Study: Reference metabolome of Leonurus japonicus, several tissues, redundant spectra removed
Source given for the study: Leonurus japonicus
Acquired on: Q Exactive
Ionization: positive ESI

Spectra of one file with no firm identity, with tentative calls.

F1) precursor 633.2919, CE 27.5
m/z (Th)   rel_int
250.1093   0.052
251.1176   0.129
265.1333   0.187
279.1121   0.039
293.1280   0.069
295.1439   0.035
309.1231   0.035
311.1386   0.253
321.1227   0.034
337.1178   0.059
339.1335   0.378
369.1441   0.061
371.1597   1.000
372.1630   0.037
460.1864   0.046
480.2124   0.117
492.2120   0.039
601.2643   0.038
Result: Formula: undetermined. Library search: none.

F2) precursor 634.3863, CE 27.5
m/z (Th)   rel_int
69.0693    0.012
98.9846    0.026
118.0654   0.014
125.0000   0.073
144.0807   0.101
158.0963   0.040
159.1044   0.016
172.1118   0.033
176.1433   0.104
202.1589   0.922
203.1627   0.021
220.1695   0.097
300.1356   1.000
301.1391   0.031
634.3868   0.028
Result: Tentative formulas, best first: C35H57NO7P+ (score 0.74, explains 90%). If right, neutral C35H56NO7P, [M+H]+. Under C35H57NO7P+: main product ions: 300.1356 C14H23NO4P+, 220.1695 C14H22NO+, 202.1589 C14H20N+, 176.1433 C12H18N+, 158.0963 C11H12N+, 144.0807 C10H10N+, 125.0000 C2H6O4P+. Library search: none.

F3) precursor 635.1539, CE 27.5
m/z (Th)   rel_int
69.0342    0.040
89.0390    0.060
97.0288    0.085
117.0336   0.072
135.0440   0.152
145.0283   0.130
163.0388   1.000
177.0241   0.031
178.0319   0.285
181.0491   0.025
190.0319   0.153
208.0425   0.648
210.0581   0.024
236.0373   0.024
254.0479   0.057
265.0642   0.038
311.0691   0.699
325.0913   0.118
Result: By mass alone: 97.0288 C5H5O2+, 89.0390 C7H5+. Formula: undetermined. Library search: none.

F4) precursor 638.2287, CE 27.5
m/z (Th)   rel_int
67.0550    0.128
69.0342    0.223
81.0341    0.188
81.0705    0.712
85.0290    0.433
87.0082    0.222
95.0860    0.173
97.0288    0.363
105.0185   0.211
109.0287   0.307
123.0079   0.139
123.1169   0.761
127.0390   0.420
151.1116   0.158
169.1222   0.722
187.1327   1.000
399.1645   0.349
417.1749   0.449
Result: Tentative composition C26H40NO17+.
Peak assignments: 67.0550: C5H7+; 69.0342: C4H5O+; 81.0341: C5H5O+; 81.0705: C6H9+; 85.0290: C4H5O2+; 87.0082: C3H3O3+; 95.0860: C7H11+; 97.0288: C5H5O2+; 105.0185: C3H5O4+; 109.0287: C6H5O2+; 123.1169: C9H15+; 127.0390: C6H7O3+; 151.1116: C10H15O+; 169.1222: C10H17O2+; 187.1327: C10H19O3+; 399.1645: C19H27O9+; 417.1749: C19H29O10+

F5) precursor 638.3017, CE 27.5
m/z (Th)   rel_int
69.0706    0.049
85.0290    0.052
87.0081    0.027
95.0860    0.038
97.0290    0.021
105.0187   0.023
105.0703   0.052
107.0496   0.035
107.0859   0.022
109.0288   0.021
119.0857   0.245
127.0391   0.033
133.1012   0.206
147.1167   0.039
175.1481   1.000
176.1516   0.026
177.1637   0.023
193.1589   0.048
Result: C28H48NO15+; most likely C28H44O15 as [M+NH4]+. No structure assigned.
Peak assignments: 69.0706: C5H9+; 85.0290: C4H5O2+; 105.0703: C8H9+; 119.0857: C9H11+; 133.1012: C10H13+; 175.1481: C13H19+; 193.1589: C13H21O+

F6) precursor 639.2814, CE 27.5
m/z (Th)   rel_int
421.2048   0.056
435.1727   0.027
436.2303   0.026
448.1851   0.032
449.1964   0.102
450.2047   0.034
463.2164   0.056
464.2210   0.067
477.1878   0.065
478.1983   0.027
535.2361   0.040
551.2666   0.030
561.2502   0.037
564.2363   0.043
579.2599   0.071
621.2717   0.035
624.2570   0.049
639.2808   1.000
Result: C36H39N4O7+; most likely C36H38N4O7 as [M+H]+. No structure assigned. Likely class: Tetrapyrroles and derivatives.
Peak assignments: 421.2048: C29H27NO2+•; 463.2164: C34H27N2+ (C2H12N2O7 lost); 478.1983: C26H28N3O6+ (C10H11NO lost); 551.2666: C33H35N4O4+ (C3H4O3 lost); 561.2502: C34H33N4O4+ (C2H6O3 lost); 564.2363: C33H32N4O5+•; 579.2599: C34H35N4O5+ (C2H4O2 lost); 621.2717: C36H37N4O6+ (H2O lost); 624.2570: C35H36N4O7+•; 639.2808: precursor

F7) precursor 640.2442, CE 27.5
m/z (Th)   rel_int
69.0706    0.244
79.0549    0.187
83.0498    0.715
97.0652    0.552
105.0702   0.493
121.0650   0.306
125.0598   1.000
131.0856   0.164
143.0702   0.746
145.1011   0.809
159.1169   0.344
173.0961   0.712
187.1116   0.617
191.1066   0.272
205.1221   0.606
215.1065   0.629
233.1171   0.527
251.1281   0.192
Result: Tentative composition C26H42NO17+.
Peak assignments: 69.0706: C5H9+; 79.0549: C6H7+; 83.0498: C5H7O+; 97.0652: C6H9O+; 105.0702: C8H9+; 121.0650: C8H9O+; 125.0598: C7H9O2+; 131.0856: C10H11+; 143.0702: C7H11O3+; 145.1011: C11H13+; 159.1169: C12H15+; 173.0961: C12H13O+; 187.1116: C13H15O+; 191.1066: C12H15O2+; 205.1221: C13H17O2+; 215.1065: C14H15O2+; 233.1171: C14H17O3+; 251.1281: C14H19O4+

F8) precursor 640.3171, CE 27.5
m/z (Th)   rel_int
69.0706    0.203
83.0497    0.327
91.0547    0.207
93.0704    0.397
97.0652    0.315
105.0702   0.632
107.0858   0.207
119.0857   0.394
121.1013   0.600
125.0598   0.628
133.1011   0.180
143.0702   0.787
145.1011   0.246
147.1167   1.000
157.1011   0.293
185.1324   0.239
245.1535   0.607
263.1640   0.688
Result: Tentative formulas, best first: C28H50NO15+ (score 0.86, explains 96%). If right, neutral C28H46O15, [M+NH4]+. Under C28H50NO15+: peaks explained: 263.1640 C16H23O3+, 245.1535 C16H21O2+, 185.1324 C14H17+, 157.1011 C12H13+, 147.1167 C11H15+, 145.1011 C11H13+, 143.0702 C7H11O3+, 133.1011 C10H13+, 125.0598 C7H9O2+, 121.1013 C9H13+, 119.0857 C9H11+, 107.0858 C8H11+, 105.0702 C8H9+, 97.0652 C6H9O+, 93.0704 C7H9+, 91.0547 C7H7+, 83.0497 C5H7O+, 69.0706 C5H9+. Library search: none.
